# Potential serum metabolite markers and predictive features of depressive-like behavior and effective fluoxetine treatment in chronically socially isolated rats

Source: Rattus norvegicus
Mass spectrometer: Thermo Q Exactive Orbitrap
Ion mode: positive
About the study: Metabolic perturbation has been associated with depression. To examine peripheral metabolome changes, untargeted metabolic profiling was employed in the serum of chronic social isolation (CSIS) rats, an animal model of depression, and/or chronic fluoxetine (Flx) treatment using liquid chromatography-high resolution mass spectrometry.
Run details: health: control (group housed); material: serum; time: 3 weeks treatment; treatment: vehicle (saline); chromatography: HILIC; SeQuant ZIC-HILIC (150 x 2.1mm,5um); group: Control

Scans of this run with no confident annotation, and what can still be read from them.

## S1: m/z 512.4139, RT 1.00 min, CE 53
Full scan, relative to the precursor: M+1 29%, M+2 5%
strong (>30%): 57.070 [C4H9+] 495.391 [C26H55O8+ (loss of NH3)] 512.417 [C26H58NO8+ precursor]
medium (5-30%): 55.055 [C4H7+] 56.935 69.070 [C5H9+] 71.086 [C5H11+] 89.060 [C4H9O2+] 91.948 91.953
weak (<5%): 65.976 73.065 [C4H9O+] 85.102 [C6H13+] 91.055 [C7H7+] 93.070 [C7H9+] 226.925 265.890 409.171
Interpretation: Tentatively Dodecylheptaglycol, CCCCCCCCCCCCOCCOCCOCCOCCOCCOCCOCCO or a related isomer (C26H54O8, [M+NH4]+). Class: Organooxygen compounds. Estimated probability 0.68.
Structure candidates for C26H54O8 [M+NH4]+, most likely first: Dodecylheptaglycol, CCCCCCCCCCCCOCCOCCOCCOCCOCCOCCOCCO 0.68; none of these 0.32

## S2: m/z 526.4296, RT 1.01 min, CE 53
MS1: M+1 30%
strong (>30%): 57.070 [C4H9+] 526.433 [C27H60NO8+ precursor]
medium (5-30%): 55.055 [C4H7+] 69.070 [C5H9+] 71.086 [C5H11+] 85.102 [C6H13+] 89.060 509.408 [C27H57O8+ (loss of NH3)]
weak (<5%): 60.934 70.065 86.924 160.872 210.084 331.910 352.985
Interpretation: Ion C27H60NO8+, likely [M+NH4]+ of C27H56O8; structure open. Class: Organooxygen compounds. Estimated probability 0.87.
Structure candidates for C27H56O8 [M+NH4]+, most likely first: CCCCCCCCCCCCCOCCOCCOCCOCCOCCOCCOCCO 0.51; CC(C)CCCCCCCCCCOCCOCCOCCOCCOCCOCCOCCO 0.10; none of these 0.39

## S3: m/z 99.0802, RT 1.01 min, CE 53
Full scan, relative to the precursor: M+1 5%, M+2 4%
strong (>30%): 53.039 [C4H5+ (loss of C2H6O)] 58.029 79.054 81.070 [C6H9+ (loss of H2O)] 99.081 [C6H11O+ precursor]
medium (5-30%): 52.911
Interpretation: The ion is C6H11O+. Estimated probability 0.99.
Structure candidates for C6H10O [M+H]+, most likely first: 1-methylspiro[2.2]pentan-2-ol, CC1C(O)C12CC2 0.23; 7-oxabicyclo[2.2.1]heptane, C1CC2CCC1O2 0.07; 1-cyclopropylcyclopropan-1-ol, OC1(C2CC2)CC1 0.07; 5-methylbicyclo[2.1.0]pentan-1-ol, CC1C2CCC12O 0.06; 2-methylcyclopentanone, CC1CCCC1=O 0.05; none of these 0.52

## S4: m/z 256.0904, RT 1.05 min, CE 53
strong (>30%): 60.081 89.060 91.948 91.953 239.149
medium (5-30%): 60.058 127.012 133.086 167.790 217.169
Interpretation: Tentative composition C13H17ClNO2+. The selected precursor is its M+2 isotope peak. The spectrum may be mixed.

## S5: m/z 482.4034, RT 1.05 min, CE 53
strong (>30%): 55.055 [C4H7+] 67.055 [C5H7+] 79.055 [C6H7+] 91.054 [C7H7+] 93.070 [C7H9+] 101.016 103.054 [C8H7+] 115.080 126.023 159.096
Interpretation: Ion C25H56NO7+, likely [M+NH4]+ of C25H52O7; structure open. Class: Organooxygen compounds. This scan alone may not settle the call. Estimated probability 0.84. The spectrum may be mixed.
Structure candidates for C25H52O7 [M+NH4]+, most likely first: CCCCCCCCCCCCCOCCOCCOCCOCCOCCOCCO 0.39; CC(C)CCCCCCCCCCOCCOCCOCCOCCOCCOCCO 0.06; none of these 0.55

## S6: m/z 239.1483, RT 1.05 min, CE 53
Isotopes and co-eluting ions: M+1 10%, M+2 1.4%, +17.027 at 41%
strong (>30%): 89.060 [C4H9O2+ (piece *CCOCCO)] 133.086 [C6H13O3+ (piece *CCOCCOCCO)]
medium (5-30%): 177.113 [C8H17O4+ (piece *CCOCCOCCOCCO)] 239.150 [C10H23O6+ precursor]
weak (<5%): 79.054 91.951 107.071 115.055 116.058 117.066 125.016 126.019 130.087 144.077 151.097 [C6H15O4+ (piece *OCCOCCOCCO)] 178.042 179.045 195.124
Interpretation: Likely pentaethylene glycol, OCCOCCOCCOCCOCCO (C10H22O6, [M+H]+). Class: Organooxygen compounds. Estimated probability 0.88.
Structure candidates for C10H22O6 [M+H]+, most likely first: pentaethylene glycol, OCCOCCOCCOCCOCCO 0.88; none of these 0.12

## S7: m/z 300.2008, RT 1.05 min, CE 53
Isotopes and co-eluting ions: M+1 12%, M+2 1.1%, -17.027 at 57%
strong (>30%): 89.060 [C4H9O2+] 283.176 [C12H27O7+ (loss of NH3)]
medium (5-30%): 133.086 [C6H13O3+ (loss of C6H17NO4)] 177.113
weak (<5%): 67.041 75.000 81.001 93.951 166.205 172.935 247.752 261.194 283.144
Interpretation: Tentatively Hexaethylene glycol, OCCOCCOCCOCCOCCOCCO (C12H26O7, [M+NH4]+). Class: Organooxygen compounds. Estimated probability 0.68.
Structure candidates for C12H26O7 [M+NH4]+, most likely first: Hexaethylene glycol, OCCOCCOCCOCCOCCOCCO 0.68; none of these 0.32

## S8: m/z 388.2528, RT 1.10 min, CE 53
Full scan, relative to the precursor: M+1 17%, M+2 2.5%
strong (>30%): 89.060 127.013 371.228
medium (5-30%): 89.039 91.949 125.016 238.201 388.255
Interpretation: Tentative composition C16H38NO9+.

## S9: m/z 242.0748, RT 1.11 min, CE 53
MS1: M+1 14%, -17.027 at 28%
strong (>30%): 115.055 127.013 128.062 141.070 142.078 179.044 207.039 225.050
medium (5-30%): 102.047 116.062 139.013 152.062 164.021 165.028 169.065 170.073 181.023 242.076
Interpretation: Tentatively Hydroxynorketamine, NC1(c2ccccc2Cl)CCCC(O)C1=O (C12H14ClNO2, [M+H]+). Class: Benzene and substituted derivatives. The selected precursor is its M+2 isotope peak. Estimated probability 0.58.

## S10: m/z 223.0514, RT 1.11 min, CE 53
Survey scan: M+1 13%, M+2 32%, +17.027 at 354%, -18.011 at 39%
strong (>30%): 115.055 [C9H7+ (loss of C3H5ClO2)] 128.062 [C10H8+•] 141.070 [C11H9+ (loss of CH3ClO2)] 142.078 [C11H10+•]
medium (5-30%): 102.047 [C8H6+•] 125.016 [C7H6Cl+ (loss of C5H6O2)] 129.045 137.016 [C8H6Cl+ (loss of C4H6O2)] 149.016 [C9H6Cl+ (loss of C3H6O2)] 152.062 [C12H8+•] 162.024 163.031 [C10H8Cl+ (loss of C2H4O2)] 169.065 [C12H9O+ (loss of H3ClO)] 170.073 [C12H10O+•] 177.047 [C11H10Cl+ (loss of CH2O2)] 179.026 [C10H8ClO+ (loss of C2H4O)] 205.042 [C12H10ClO+ (loss of H2O)] 223.053 [C12H12ClO2+ precursor]
Interpretation: Ion C12H12ClO2+, likely [M+H]+ of C12H11ClO2; structure open. Estimated probability 0.83.

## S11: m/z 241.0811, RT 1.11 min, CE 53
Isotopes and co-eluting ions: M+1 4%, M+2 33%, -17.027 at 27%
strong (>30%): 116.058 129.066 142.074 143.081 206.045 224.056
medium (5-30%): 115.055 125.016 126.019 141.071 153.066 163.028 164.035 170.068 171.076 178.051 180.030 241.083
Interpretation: The ion is C12H15ClNO2+. The selected precursor is its M+1 isotope peak.

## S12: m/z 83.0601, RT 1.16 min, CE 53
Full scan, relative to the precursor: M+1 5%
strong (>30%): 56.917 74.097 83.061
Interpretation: The ion is C4H7N2+. This scan alone may not settle the call. Much of the strong signal is not assigned to this ion.

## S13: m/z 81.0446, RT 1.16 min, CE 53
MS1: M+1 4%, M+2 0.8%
strong (>30%): 54.034 [C3H4N+ (loss of HCN)] 81.045 [C4H5N2+ precursor]
medium (5-30%): 53.998 54.655 59.877 70.399
Interpretation: Ion C4H5N2+, likely [M+H]+ of C4H4N2; structure open. Estimated probability 0.88.
Structure candidates for C4H4N2 [M+H]+, most likely first: Pyrimidine, c1cncnc1 0.29; Pyridazine, c1ccnnc1 0.07; Pyrazine, c1cnccn1 0.07; none of these 0.57

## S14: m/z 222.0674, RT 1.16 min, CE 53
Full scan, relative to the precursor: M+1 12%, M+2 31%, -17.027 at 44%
strong (>30%): 115.055 [C9H7+ (loss of C3H6ClNO)] 141.070 [C11H9+ (loss of CH4ClNO)] 142.078 [C11H10+•] 177.047 [C11H10Cl+ (loss of CH3NO)] 205.042 [C12H10ClO+ (loss of NH3)]
medium (5-30%): 125.016 [C7H6Cl+ chlorobenzyl] 138.011 [C7H5ClN+ (loss of C5H8O)] 149.016 [C9H6Cl+ (loss of C3H7NO)] 152.063 [C12H8+•] 162.024 [C10H7Cl+•] 169.065 [C9H12ClN+•] 170.073 204.058 [C12H11ClN+ (loss of H2O)] 222.069 [C12H13ClNO+ precursor]
weak (<5%): 65.039 [C5H5+ (loss of C7H8ClNO)] 130.040 165.011 187.031
Interpretation: Likely Dehydronorketamine, NC1(c2ccccc2Cl)CCC=CC1=O (C12H12ClNO, [M+H]+). Class: Benzene and substituted derivatives. Estimated probability 0.76.
Structure candidates for C12H12ClNO [M+H]+, most likely first: Dehydronorketamine, NC1(c2ccccc2Cl)CCC=CC1=O 0.76; none of these 0.24

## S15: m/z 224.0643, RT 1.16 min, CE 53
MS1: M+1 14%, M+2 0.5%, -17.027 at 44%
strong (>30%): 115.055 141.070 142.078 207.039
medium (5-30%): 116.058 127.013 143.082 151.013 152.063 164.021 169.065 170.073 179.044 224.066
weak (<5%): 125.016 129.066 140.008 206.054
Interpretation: Likely Dehydronorketamine, NC1(c2ccccc2Cl)CCC=CC1=O (C12H12ClNO, [M+H]+). Class: Benzene and substituted derivatives. The selected precursor is its M+2 isotope peak. Estimated probability 0.71.

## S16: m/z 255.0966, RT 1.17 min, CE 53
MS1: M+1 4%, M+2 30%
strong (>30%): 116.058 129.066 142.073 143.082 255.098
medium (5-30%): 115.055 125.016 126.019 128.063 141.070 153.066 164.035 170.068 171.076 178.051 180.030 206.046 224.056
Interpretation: Precursor loses CH5N to 224.056, C3H9NO2 to 164.035. Formula: undetermined. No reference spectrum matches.

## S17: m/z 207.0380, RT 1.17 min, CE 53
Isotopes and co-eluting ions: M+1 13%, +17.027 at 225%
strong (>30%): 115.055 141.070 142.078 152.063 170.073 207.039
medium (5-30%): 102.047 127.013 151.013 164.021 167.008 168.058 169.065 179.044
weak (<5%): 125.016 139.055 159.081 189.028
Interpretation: The ion is C12H10ClO+. The selected precursor is its M+2 isotope peak. Estimated probability 0.97.

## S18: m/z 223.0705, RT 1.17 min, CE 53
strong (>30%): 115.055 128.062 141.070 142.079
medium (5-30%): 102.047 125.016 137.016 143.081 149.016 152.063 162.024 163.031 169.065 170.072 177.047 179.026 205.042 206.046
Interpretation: Likely Dehydronorketamine, NC1(c2ccccc2Cl)CCC=CC1=O (C12H12ClNO, [M+H]+). Class: Benzene and substituted derivatives. The selected precursor is its M+1 isotope peak. Estimated probability 0.71. The spectrum may be mixed.

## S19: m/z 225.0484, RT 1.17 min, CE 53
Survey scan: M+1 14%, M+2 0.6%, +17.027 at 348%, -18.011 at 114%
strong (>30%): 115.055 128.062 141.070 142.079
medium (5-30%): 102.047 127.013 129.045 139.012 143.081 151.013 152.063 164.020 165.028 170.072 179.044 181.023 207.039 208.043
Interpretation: Ion C12H12ClO2+, likely [M+H]+ of C12H11ClO2; structure open. The selected precursor is its M+2 isotope peak. Estimated probability 0.78.

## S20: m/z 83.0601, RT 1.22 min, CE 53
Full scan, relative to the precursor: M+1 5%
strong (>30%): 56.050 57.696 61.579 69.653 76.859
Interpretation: The ion is C4H7N2+. This scan alone may not settle the call. Much of the strong signal is not assigned to this ion.

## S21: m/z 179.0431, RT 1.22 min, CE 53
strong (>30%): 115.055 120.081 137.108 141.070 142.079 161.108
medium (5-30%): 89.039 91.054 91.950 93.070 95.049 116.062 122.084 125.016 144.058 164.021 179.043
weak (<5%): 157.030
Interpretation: Formula: undetermined. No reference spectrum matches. The spectrum may be mixed.

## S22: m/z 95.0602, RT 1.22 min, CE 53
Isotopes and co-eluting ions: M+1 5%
strong (>30%): 54.034 [C3H4N+ (loss of C2H3N)]
weak (<5%): 55.042 60.953 74.229 80.386 86.817
Interpretation: The ion is C5H7N2+. Estimated probability 0.97.

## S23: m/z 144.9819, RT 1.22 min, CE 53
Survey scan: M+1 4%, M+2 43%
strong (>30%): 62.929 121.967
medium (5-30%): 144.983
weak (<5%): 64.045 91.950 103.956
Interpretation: Reads as inorganic or metal-containing ion. Estimated probability 0.80.

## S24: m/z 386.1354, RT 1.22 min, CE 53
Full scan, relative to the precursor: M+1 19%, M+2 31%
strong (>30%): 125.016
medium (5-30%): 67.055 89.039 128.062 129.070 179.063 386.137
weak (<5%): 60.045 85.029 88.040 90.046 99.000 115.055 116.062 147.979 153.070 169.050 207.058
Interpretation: Tentative formulas, best first: C17H25NO7P+ (score 0.36, explains 95%); C18H25ClNO6+ (score 0.31, explains 95%). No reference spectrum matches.

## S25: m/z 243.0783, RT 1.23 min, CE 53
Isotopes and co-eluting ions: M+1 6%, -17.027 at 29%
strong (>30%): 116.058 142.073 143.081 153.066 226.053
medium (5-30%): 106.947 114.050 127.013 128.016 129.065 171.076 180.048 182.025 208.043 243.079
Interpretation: Precursor loses NH3 to 226.053, H2O + NH3 to 208.043. Formula: undetermined. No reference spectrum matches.
